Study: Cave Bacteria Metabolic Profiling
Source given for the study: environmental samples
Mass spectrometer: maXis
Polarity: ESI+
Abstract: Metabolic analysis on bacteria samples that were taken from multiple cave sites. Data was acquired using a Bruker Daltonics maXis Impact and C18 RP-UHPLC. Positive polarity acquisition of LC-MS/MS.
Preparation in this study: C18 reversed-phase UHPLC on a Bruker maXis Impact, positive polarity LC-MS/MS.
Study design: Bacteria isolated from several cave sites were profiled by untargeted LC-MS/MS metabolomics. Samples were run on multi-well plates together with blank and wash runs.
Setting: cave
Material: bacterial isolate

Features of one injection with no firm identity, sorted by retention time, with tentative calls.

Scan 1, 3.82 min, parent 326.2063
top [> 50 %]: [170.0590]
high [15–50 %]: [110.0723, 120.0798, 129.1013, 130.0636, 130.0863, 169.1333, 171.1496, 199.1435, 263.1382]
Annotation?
Unassigned.

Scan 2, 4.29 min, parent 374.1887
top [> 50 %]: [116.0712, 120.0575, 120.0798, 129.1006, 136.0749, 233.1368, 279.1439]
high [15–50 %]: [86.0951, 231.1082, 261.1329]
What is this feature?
Small ions: 116.0712 C5H10NO2+, 86.0951 C5H12N+. Commonly read as 86.0951 (leucine or isoleucine immonium), though other structures fit.

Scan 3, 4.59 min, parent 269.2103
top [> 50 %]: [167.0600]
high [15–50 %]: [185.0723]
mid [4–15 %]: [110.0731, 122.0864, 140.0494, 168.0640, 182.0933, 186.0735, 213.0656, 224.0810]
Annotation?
Tentative composition C16H29O3+. A better scan would help confirm this. Some main peaks are unassigned, so the spectrum may be mixed.

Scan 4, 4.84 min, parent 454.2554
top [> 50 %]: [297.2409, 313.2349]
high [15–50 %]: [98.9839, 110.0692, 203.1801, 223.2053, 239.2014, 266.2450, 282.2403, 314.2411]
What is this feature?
Mass differences fit C2H8NO4P to 313.2349. Main product ions: 313.2349 C18H33O4+, 297.2409 C18H33O3+, 266.2450 C17H32NO+, 223.2053 C15H27O+, 203.1801 C15H23+, 98.9839 H4O4P+. Probably PE 15:0, C20H40NO8P, as [M+H]+. Confidence 0.75.

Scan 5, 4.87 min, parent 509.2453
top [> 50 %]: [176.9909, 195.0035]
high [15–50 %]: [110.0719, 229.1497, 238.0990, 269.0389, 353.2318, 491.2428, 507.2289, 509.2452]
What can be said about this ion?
Ranked ion formulas (unconfirmed): C23H38N2NaO9+ (91% of fragment height).

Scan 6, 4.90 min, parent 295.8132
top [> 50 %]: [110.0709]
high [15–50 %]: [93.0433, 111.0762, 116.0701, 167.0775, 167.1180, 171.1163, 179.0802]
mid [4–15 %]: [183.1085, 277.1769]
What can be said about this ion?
Unassigned.

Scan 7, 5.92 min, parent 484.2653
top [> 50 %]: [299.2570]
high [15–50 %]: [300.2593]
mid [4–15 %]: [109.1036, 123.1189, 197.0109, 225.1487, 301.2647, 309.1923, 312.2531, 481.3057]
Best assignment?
Main product ions: 312.2531 C18H34NO3+, 299.2570 C18H35O3+, 225.1487 C13H21O3+. A weak lead: LPS 15:0, C21H42NO9P, [M+H]+. Confidence 0.58.

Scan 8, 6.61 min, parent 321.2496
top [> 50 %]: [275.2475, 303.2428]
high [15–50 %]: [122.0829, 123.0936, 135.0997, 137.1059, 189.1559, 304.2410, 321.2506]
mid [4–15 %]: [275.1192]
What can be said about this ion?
Ranked ion formulas (unconfirmed): C14H33N4O4+ (70% of fragment height). Top candidate: [M+H]+ of C14H32N4O4. Under C14H33N4O4+: assigned ions: 303.2428 C14H31N4O3+, 275.2475 C13H31N4O2+, 123.0936 C7H11N2+.

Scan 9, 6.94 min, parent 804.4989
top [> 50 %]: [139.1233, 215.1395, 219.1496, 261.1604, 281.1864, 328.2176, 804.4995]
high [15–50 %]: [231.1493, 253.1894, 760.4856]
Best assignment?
Unassigned.

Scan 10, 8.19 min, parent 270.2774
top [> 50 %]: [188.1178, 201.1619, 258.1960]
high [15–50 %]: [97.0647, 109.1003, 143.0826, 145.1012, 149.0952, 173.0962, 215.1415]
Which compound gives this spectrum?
Tentative composition C17H36NO+. A better scan would help confirm this. Some main peaks are unassigned, so the spectrum may be mixed.
